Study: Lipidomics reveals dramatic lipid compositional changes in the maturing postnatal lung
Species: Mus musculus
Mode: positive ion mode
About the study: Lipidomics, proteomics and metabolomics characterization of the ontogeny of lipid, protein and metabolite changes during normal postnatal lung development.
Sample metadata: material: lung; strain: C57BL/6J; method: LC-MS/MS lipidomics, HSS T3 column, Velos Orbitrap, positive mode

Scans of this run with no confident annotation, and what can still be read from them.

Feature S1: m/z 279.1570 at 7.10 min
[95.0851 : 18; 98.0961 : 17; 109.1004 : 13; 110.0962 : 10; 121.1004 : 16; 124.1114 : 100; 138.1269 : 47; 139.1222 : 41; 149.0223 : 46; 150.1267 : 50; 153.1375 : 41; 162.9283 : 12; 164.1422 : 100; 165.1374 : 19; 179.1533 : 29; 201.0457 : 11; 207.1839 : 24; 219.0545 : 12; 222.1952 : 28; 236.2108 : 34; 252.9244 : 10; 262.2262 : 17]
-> Best ion formula, uncertain: C16H23O4+.

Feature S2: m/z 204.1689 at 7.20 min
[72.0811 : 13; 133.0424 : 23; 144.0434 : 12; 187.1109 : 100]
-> Composition C9H22N3O2+; not identified further. This scan alone may not settle the call. Some main peaks are unassigned, so the spectrum may be mixed.

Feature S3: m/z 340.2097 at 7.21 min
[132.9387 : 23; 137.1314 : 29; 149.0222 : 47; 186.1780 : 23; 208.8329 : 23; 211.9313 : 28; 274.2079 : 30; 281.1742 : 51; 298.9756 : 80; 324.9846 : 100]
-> Neutral losses: C8H13NO5 to 137.1314. Low-mass fragments fit 137.1314 C10H17+.

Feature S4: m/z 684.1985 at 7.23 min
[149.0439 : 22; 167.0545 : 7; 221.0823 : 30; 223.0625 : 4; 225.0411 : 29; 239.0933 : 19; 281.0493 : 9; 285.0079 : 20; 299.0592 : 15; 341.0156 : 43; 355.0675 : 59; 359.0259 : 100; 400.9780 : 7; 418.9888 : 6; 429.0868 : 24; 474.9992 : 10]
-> Likely siloxane background ion.

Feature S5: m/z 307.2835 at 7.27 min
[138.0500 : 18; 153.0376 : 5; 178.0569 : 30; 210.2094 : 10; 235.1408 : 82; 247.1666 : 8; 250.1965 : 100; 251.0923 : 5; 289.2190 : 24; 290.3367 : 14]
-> Composition C18H35N4+; not identified further. This scan alone may not settle the call. Some main peaks are unassigned, so the spectrum may be mixed.

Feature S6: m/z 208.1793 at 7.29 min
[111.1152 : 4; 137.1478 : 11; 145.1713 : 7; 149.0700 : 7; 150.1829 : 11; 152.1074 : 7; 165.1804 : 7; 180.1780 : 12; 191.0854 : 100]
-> Composition C12H22N3+; not identified further. This scan alone may not settle the call. Some main peaks are unassigned, so the spectrum may be mixed.

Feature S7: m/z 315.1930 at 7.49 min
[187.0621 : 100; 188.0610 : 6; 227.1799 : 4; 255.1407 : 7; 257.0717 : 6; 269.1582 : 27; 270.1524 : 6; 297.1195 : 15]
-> Composition C20H27O3+; not identified further. This scan alone may not settle the call. Some main peaks are unassigned, so the spectrum may be mixed.

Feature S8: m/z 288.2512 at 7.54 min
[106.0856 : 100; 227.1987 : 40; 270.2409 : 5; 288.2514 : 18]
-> Likely Lauryl diethanolamide, CCCCCCCCCCCC(=O)N(CCO)CCO or a close isomer (C16H33NO3, [M+H]+).
Peak formulas, by exact mass: 288.2514 C16H34NO3+ precursor | 270.2409 C16H32NO2+ loss of H2O | 227.1987 C14H27O2+ loss of C2H7NO | 106.0856 C4H12NO2+
Structure candidates for C16H33NO3 [M+H]+, most likely first: Lauryl diethanolamide, CCCCCCCCCCCC(=O)N(CCO)CCO: 0.43 | other: 0.57

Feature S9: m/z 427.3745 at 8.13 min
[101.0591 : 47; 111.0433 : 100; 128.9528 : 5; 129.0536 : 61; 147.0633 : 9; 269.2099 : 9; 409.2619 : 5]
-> C26H51O4+; most likely C26H50O4 as [M+H]+. No structure assigned. Likely class: Fatty Acyls.
Peak formulas, by exact mass: 269.2099 C16H29O3+ | 147.0633 C6H11O4+ | 129.0536 C6H9O3+ | 111.0433 C6H7O2+ | 101.0591 C5H9O2+
Structure candidates for C26H50O4 [M+H]+, most likely first: bis(8-methylnonyl) hexanedioate, CC(C)CCCCCCCOC(=O)CCCCC(=O)OCCCCCCCC(C)C: 0.21 | didecyl hexanedioate, CCCCCCCCCCOC(=O)CCCCC(=O)OCCCCCCCCCC: 0.08 | bis(5-methyl-2-propan-2-ylhexyl) hexanedioate, CC(C)CCC(COC(=O)CCCCC(=O)OCC(CCC(C)C)C(C)C)C(C)C: 0.03 | other: 0.68

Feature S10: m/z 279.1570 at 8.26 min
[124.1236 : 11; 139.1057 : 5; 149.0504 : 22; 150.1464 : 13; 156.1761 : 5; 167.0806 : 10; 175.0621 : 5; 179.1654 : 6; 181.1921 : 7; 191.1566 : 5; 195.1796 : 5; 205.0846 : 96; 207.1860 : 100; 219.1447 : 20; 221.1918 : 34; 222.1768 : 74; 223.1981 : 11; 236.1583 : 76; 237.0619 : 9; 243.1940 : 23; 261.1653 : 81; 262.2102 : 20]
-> Best ion formula, uncertain: C16H23O4+. This scan alone may not settle the call. Some main peaks are unassigned, so the spectrum may be mixed.

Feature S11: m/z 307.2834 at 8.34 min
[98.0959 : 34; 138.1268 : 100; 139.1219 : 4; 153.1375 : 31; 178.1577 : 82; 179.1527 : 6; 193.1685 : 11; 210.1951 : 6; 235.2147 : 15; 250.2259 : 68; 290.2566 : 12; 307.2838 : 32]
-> Tentatively CCC1CC(=NN=C2CC(C)(C)NC(C)(C)C2)CC(C)(C)N1 or a related isomer (C18H34N4, [M+H]+).
Peak formulas, by exact mass: 307.2838 C18H35N4+ precursor | 290.2566 C18H32N3+ loss of NH3 | 250.2259 C15H28N3+ loss of C3H7N | 235.2147 C15H27N2+ loss of C3H8N2 | 210.1951 C12H24N3+ loss of C6H11N | 193.1685 C12H21N2+ | 179.1527 C11H19N2+ | 178.1577 C12H20N+ | 153.1375 C9H17N2+ | 139.1219 C8H15N2+ | 138.1268 C9H16N+ | 98.0959 C6H12N+
Structure candidates for C18H34N4 [M+H]+, most likely first: CC1(C)CC(=NN=C2CC(C)(C)NC(C)(C)C2)CC(C)(C)N1: 0.22 | CCC1CC(=NN=C2CC(C)(C)NC(C)(C)C2)CC(C)(C)N1: 0.09 | other: 0.69

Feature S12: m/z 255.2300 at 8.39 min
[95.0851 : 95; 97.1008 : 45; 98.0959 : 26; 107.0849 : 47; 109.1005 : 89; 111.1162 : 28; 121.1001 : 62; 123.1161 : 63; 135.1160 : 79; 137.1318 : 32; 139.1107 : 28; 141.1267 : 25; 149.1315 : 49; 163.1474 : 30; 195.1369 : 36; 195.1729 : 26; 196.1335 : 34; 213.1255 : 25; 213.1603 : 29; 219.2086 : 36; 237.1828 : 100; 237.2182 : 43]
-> Composition C16H31O2+; not identified further.
Peak formulas, by exact mass: 219.2086 C16H27+ loss of 2 H2O | 195.1729 C13H23O+ loss of C3H8O | 141.1267 C9H17O+ | 139.1107 C9H15O+ | 137.1318 C10H17+ | 135.1160 C10H15+ | 123.1161 C9H15+ | 121.1001 C9H13+ | 111.1162 C8H15+ | 109.1005 C8H13+ | 107.0849 C8H11+ | 97.1008 C7H13+ | 95.0851 C7H11+

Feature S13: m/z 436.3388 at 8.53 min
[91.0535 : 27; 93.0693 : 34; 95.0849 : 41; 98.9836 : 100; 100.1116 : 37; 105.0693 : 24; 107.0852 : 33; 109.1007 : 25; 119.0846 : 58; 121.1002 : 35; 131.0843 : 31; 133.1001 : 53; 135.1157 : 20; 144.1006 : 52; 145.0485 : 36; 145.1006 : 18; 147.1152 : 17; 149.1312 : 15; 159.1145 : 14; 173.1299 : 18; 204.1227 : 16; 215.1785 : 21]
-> Best ion formula, uncertain: C26H46NO4+. This spectrum alone may not be enough to confirm it.
Peak formulas, by exact mass: 215.1785 C16H23+ | 149.1312 C11H17+ | 147.1152 C11H15+ | 145.1006 C11H13+ | 145.0485 C6H9O4+ | 135.1157 C10H15+ | 133.1001 C10H13+ | 131.0843 C10H11+ | 121.1002 C9H13+ | 119.0846 C9H11+ | 109.1007 C8H13+ | 107.0852 C8H11+ | 105.0693 C8H9+ | 95.0849 C7H11+ | 93.0693 C7H9+ | 91.0535 C7H7+

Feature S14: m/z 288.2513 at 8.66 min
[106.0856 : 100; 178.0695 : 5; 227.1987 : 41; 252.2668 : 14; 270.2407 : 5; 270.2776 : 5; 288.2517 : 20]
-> Likely Lauryl diethanolamide, CCCCCCCCCCCC(=O)N(CCO)CCO or a close isomer (C16H33NO3, [M+H]+). Likely class: Fatty Acyls.
Peak formulas, by exact mass: 288.2517 C16H34NO3+ precursor | 270.2407 C16H32NO2+ loss of H2O | 227.1987 C14H27O2+ loss of C2H7NO | 106.0856 C4H12NO2+
Structure candidates for C16H33NO3 [M+H]+, most likely first: Lauryl diethanolamide, CCCCCCCCCCCC(=O)N(CCO)CCO: 0.42 | other: 0.58

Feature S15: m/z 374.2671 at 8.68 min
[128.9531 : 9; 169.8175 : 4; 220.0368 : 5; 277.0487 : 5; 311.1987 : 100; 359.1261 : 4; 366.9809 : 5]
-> Tentative formulas, best first: C23H36NO3+, score 0.32.

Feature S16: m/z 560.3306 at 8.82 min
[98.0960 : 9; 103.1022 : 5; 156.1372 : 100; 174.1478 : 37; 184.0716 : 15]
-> Low-mass fragments fit 174.1478 C9H20NO2+, 156.1372 C9H18NO+, 98.0960 C6H12N+.

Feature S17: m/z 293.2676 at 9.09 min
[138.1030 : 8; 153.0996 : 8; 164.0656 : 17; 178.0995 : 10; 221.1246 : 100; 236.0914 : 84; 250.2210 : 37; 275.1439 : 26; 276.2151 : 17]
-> Composition C17H33N4+; not identified further. This scan alone may not settle the call. Some main peaks are unassigned, so the spectrum may be mixed.

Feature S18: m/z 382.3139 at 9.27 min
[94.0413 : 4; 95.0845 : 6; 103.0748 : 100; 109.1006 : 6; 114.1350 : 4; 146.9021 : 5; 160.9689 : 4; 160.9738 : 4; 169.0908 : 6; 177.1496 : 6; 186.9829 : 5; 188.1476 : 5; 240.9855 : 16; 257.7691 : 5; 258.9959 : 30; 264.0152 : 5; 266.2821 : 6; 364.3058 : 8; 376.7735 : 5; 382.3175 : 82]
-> Low-mass fragments fit 109.1006 C8H13+, 103.0748 C5H11O2+, 95.0845 C7H11+.

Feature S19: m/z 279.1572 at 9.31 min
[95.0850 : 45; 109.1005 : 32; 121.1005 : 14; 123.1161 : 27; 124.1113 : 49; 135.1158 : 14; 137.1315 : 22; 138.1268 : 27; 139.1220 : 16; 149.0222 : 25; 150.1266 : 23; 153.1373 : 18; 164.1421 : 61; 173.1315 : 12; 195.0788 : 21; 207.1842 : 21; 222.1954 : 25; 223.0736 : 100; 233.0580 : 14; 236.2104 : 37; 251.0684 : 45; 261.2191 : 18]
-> Best ion formula, uncertain: C16H23O4+. This scan alone may not settle the call.

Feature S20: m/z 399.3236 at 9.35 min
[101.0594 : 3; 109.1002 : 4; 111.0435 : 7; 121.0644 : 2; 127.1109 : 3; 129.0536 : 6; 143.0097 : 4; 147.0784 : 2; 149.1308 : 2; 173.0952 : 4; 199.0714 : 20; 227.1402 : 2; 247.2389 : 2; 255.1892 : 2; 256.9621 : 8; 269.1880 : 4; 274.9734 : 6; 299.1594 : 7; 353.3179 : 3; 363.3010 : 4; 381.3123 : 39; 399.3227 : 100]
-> Low-mass fragments fit 149.1308 C11H17+, 129.0536 C6H9O3+, 127.1109 C8H15O+, 111.0435 C6H7O2+, 109.1002 C8H13+, 101.0594 C5H9O2+.

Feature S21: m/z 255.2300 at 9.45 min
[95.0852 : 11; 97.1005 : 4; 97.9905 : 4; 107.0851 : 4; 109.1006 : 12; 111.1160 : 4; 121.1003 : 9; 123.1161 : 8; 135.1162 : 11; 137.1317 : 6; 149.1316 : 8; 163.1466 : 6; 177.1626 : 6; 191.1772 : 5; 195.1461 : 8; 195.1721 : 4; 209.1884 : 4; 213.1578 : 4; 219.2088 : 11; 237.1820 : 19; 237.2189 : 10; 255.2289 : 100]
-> C16H31O2+; most likely C16H30O2 as [M+H]+. No structure assigned.
Peak formulas, by exact mass: 255.2289 C16H31O2+ precursor | 237.2189 C16H29O+ loss of H2O | 219.2088 C16H27+ loss of 2 H2O | 209.1884 C14H25O+ loss of C2H6O | 195.1721 C13H23O+ loss of C3H8O | 191.1772 C14H23+ loss of C2H8O2 | 177.1626 C13H21+ loss of C3H10O2 | 137.1317 C10H17+ | 135.1162 C10H15+ | 123.1161 C9H15+ | 121.1003 C9H13+ | 111.1160 C8H15+ | 109.1006 C8H13+ | 107.0851 C8H11+ | 97.1005 C7H13+ | 95.0852 C7H11+

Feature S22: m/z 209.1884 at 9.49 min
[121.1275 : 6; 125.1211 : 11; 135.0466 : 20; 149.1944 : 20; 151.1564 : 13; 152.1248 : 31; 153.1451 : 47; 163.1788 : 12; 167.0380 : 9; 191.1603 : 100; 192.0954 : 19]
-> Composition C14H25O+; not identified further. This scan alone may not settle the call. Some main peaks are unassigned, so the spectrum may be mixed.
